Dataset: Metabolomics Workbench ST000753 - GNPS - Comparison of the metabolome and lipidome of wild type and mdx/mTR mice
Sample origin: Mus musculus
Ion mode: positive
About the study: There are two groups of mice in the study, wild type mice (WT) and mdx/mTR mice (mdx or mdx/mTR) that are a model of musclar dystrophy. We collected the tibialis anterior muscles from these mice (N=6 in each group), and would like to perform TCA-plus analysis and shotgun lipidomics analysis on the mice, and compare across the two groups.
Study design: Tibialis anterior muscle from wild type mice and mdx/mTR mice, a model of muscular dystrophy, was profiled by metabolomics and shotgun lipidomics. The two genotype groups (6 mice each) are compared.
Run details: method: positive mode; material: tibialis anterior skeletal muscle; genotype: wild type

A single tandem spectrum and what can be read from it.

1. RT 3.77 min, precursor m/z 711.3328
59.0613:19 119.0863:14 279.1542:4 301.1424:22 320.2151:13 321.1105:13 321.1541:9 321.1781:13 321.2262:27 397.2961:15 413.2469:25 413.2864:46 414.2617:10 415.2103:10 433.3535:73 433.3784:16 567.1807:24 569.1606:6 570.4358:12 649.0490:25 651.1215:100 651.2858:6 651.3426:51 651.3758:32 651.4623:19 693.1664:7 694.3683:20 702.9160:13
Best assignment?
Small ions: 119.0863 C9H11+, 59.0613 C2H7N2+. No formula scored well. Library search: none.
